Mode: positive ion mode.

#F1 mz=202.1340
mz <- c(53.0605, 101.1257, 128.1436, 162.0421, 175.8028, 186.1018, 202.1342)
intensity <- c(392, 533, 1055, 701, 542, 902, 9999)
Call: The ion is C12H16N3+. A better scan would help confirm this. Eluted at 7.9 min.

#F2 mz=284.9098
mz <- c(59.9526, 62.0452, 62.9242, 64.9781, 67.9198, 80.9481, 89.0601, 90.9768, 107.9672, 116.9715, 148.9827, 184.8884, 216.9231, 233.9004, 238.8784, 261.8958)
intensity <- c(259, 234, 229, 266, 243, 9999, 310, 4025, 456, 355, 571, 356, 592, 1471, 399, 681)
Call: Reads as inorganic or metal-containing ion. Eluted at 7.9 min.

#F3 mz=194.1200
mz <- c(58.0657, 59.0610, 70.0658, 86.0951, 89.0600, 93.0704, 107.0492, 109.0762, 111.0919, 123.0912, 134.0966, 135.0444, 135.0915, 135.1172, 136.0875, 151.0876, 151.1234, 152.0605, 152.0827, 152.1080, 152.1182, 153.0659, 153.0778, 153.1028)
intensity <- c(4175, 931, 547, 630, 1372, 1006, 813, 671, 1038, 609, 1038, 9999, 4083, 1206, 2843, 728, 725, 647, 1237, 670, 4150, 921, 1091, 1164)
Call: By mass alone: 152.1080 C9H14NO+, 93.0704 C7H9+, 89.0600 C4H9O2+, 70.0658 C4H8N+, 58.0657 C3H8N+. Eluted at 7.9 min.

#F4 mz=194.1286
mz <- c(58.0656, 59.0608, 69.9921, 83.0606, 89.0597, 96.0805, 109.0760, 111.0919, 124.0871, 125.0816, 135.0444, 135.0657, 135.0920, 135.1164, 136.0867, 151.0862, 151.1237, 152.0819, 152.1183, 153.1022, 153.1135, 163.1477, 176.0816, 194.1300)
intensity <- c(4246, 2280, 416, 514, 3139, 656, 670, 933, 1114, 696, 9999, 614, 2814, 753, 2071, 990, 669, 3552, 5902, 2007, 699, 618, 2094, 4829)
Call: Likely formula C10H15N3O ([M+H]+, ion C10H16N3O+). A better scan would help confirm this. Eluted at 8.0 min.
Peak formulas, by exact mass: 58.0656: C3H8N+ (loss of C7H8N2O); 59.0608: C2H7N2+ (loss of C8H9NO); 83.0606: C4H7N2+ (loss of C6H9NO); 96.0805: C6H10N+ (loss of C4H6N2O); 109.0760: C6H9N2+ (loss of C4H7NO); 111.0919: C6H11N2+ (loss of C4H5NO); 124.0871: C6H10N3+ (loss of C4H6O); 135.0920: C8H11N2+ (loss of C2H5NO); 136.0867: C7H10N3+ (loss of C3H6O); 151.0862: C8H11N2O+ (loss of C2H5N); 151.1237: C9H15N2+ (loss of HNCO); 152.0819: C7H10N3O+ (loss of C3H6); 152.1183: C8H14N3+ (loss of C2H2O); 153.1022: C8H13N2O+ (loss of C2H3N); 194.1300: precursor

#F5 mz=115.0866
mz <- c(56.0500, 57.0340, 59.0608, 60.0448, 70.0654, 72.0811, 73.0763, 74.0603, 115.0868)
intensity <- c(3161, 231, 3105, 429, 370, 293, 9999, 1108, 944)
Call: Likely formula C5H10N2O ([M+H]+, ion C5H11N2O+). Eluted at 8.0 min.
Peak formulas, by exact mass: 56.0500: C3H6N+ (loss of C2H5NO); 59.0608: C2H7N2+ (loss of C3H4O); 60.0448: C2H6NO+ (loss of C3H5N); 73.0763: C3H9N2+ (loss of C2H2O); 74.0603: C3H8NO+ (loss of C2H3N); 115.0868: precursor
Ranked candidates for C5H10N2O [M+H]+: N-(1-aminopropylidene)acetamide, CCC(N)=NC(C)=O: 10%; N-ethanimidoyl-N-methylacetamide, CC(=N)N(C)C(C)=O: 5%; none of these: 85%

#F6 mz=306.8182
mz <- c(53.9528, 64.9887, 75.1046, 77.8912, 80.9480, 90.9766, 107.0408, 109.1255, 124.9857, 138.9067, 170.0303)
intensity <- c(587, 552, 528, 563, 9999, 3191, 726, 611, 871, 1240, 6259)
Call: Reads as inorganic or metal-containing ion. Eluted at 8.0 min.

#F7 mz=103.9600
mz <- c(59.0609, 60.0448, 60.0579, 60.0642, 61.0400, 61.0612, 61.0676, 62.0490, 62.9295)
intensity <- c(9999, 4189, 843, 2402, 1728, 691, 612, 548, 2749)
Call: Unknown. Eluted at 8.0 min.

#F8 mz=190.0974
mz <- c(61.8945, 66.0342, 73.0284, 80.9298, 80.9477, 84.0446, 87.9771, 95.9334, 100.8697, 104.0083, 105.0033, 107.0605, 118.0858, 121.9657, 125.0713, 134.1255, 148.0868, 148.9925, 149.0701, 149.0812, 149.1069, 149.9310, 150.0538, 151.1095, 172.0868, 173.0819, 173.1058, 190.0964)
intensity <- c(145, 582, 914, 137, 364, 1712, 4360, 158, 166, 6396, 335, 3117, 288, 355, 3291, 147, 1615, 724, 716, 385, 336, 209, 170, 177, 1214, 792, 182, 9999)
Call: Best ion formula, uncertain: C10H12N3O+. Eluted at 8.0 min.

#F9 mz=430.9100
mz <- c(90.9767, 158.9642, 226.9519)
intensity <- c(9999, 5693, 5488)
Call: Reads as inorganic or metal-containing ion. Eluted at 8.0 min.

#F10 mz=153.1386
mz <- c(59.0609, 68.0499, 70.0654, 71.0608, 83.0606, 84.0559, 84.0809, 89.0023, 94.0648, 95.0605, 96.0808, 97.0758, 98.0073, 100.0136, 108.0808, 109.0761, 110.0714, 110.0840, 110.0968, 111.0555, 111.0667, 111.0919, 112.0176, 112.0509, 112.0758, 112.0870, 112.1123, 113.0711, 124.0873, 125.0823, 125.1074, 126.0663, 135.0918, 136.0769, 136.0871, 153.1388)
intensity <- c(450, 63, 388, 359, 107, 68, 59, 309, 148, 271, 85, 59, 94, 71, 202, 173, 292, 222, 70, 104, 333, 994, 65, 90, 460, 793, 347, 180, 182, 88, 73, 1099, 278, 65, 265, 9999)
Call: Best ion formula, uncertain: C9H17N2+. Eluted at 8.0 min.

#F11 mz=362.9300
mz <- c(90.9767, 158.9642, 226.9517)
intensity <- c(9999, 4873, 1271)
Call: Likely salt cluster ion: C2H9O10SNa6+. Eluted at 8.0 min.

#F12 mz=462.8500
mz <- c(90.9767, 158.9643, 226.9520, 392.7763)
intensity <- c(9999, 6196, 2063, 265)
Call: Likely salt cluster ion: C4H8O10Cl2Na6K+. Eluted at 8.0 min.

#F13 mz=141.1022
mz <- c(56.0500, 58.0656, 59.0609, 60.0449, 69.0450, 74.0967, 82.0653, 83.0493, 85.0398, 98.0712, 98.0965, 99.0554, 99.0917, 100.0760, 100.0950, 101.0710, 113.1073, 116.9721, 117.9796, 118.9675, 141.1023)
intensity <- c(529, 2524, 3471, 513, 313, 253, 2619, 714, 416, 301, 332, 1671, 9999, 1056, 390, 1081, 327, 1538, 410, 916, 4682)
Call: Likely formula C7H12N2O ([M+H]+, ion C7H13N2O+). Eluted at 8.0 min.
Peak formulas, by exact mass: 56.0500: C3H6N+ (loss of C4H7NO); 58.0656: C3H8N+ (loss of C4H5NO); 59.0609: C2H7N2+ (loss of C5H6O); 60.0449: C2H6NO+ (loss of C5H7N); 82.0653: C5H8N+ (loss of C2H5NO); 83.0493: C5H7O+ (loss of C2H6N2); 85.0398: C3H5N2O+ (loss of C4H8); 99.0554: C4H7N2O+ (loss of C3H6); 99.0917: C5H11N2+ (loss of C2H2O); 100.0760: C5H10NO+ (loss of C2H3N); 101.0710: C4H9N2O+ (loss of C3H4); 141.1023: precursor

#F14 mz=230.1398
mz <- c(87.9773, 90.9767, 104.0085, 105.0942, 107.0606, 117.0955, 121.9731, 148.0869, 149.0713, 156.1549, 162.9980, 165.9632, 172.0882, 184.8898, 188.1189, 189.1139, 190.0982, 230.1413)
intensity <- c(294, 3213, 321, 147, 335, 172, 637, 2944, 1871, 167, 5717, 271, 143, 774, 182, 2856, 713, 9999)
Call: Best ion formula, uncertain: C12H16N5+. A better scan would help confirm this. Eluted at 8.1 min.

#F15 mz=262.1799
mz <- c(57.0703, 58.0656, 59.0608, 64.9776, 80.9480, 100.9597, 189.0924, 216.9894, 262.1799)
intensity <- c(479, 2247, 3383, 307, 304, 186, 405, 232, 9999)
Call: Best ion formula, uncertain: C16H24NO2+. A better scan would help confirm this. Eluted at 8.1 min.

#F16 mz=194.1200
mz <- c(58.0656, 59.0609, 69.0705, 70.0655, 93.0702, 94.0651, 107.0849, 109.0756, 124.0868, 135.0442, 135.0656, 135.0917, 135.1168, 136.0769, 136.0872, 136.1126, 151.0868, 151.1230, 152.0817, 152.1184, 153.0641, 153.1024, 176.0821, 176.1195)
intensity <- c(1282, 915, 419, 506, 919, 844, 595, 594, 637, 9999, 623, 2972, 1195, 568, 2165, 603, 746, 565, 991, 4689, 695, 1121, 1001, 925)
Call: By mass alone: 136.1126 C9H14N+, 58.0656 C3H8N+. Eluted at 8.1 min.

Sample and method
MS platform: Q Exactive
Run type: blank
Method: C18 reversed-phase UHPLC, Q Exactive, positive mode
Dataset: EMP 500 Metabolomics
Repository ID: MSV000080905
